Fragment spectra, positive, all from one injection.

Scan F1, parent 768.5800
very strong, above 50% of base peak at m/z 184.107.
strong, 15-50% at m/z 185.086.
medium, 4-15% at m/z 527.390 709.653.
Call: Best ion formula, uncertain: C44H81NO7P+. What was isolated is the M+2 isotope of that ion. It comes off at 19.8 min.

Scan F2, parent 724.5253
very strong, above 50% of base peak at m/z 364.283 [C22H38NO3+].
strong, 15-50% at m/z 361.371 706.616.
Call: The ion is C41H75NO7P+. Likely class: Glycerophospholipids. A better scan would help confirm this. It comes off at 20.2 min.

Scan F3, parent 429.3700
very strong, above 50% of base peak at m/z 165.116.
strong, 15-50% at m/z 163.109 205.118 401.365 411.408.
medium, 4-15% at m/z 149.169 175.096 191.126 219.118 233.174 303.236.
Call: Best ion formula, uncertain: C29H49O2+. A better scan would help confirm this. Some main peaks are unassigned, so the spectrum may be mixed. It comes off at 20.8 min.

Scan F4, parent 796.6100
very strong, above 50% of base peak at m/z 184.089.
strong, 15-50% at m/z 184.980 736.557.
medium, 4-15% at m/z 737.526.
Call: Best ion formula, uncertain: C46H85NO7P+. What was isolated is the M+2 isotope of that ion. It comes off at 20.1 min.

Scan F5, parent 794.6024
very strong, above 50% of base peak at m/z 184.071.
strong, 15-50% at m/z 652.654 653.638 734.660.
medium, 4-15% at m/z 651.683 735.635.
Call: Best ion formula, uncertain: C46H85NO7P+. It comes off at 20.8 min.

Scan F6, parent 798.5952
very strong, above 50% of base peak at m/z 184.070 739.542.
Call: Best ion formula, uncertain: C45H85NO8P+. A better scan would help confirm this. Some main peaks are unassigned, so the spectrum may be mixed. It comes off at 20.5 min.

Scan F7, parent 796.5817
very strong, above 50% of base peak at m/z 184.061 [C8H10NO4+].
strong, 15-50% at m/z 736.598 737.575.
Call: Best ion formula, uncertain: C45H83NO8P+. It comes off at 19.7 min.

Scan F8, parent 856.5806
very strong, above 50% of base peak at m/z 673.516.
strong, 15-50% at m/z 146.982 [C2H5NaO4P+] 651.534 [C43H71O4+] 797.509 [C45H75NaO8P+].
medium, 4-15% at m/z 513.237 [C27H39NaO6P+].
Call: A weak lead: PC 40:6, C48H84NO8P, [M+Na]+. It comes off at 20.2 min.

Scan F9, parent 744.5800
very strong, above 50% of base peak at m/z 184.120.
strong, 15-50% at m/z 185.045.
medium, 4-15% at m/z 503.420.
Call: Best ion formula, uncertain: C42H81NO7P+. What was isolated is the M+2 isotope of that ion. It comes off at 20.0 min.

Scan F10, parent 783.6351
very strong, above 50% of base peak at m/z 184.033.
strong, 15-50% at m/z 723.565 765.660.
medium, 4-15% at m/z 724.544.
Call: The ion is C45H88N2O6P+. A better scan would help confirm this. It comes off at 20.7 min.

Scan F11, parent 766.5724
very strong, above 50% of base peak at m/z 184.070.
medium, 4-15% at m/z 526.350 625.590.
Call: The ion is C44H81NO7P+. It comes off at 19.8 min.

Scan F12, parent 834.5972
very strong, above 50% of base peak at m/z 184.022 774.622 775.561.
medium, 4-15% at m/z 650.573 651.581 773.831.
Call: Best ion formula, uncertain: C48H85NO8P+. A better scan would help confirm this. It comes off at 20.0 min.

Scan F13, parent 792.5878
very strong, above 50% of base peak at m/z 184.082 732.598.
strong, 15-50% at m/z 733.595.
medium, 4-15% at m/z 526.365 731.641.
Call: Best ion formula, uncertain: C46H83NO7P+. It comes off at 19.9 min.

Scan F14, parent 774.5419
very strong, above 50% of base peak at m/z 390.310 [C25H42O3+•].
strong, 15-50% at m/z 184.093 385.324 756.633.
medium, 4-15% at m/z 185.092 649.610.
Call: Best ion formula, uncertain: C45H77NO7P+. A better scan would help confirm this. It comes off at 19.9 min.

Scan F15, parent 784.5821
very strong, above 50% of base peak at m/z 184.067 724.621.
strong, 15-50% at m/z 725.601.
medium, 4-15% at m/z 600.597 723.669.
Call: Best ion formula, uncertain: C44H83NO8P+. Some main peaks are unassigned, so the spectrum may be mixed. It comes off at 20.3 min.

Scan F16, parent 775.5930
very strong, above 50% of base peak at m/z 146.982 570.546 [C35H72NO4+] 592.528 [C37H70NO4+].
strong, 15-50% at m/z 716.521 [C39H75NO8P+].
medium, 4-15% at m/z 184.073 [C5H15NO4P+] 474.296 [C24H45NO6P+] 775.594 [C42H84N2O8P+ (precursor)].
Call: Best ion formula, uncertain: C42H84N2O8P+. A better scan would help confirm this. It comes off at 19.4 min.

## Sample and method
MS platform: LTQ Velos ETD
Preparation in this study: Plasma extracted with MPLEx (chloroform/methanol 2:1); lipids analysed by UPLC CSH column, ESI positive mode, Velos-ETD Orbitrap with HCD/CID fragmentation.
Method: LC-MS/MS lipidomics, positive mode
Run type: pooled QC
Dataset: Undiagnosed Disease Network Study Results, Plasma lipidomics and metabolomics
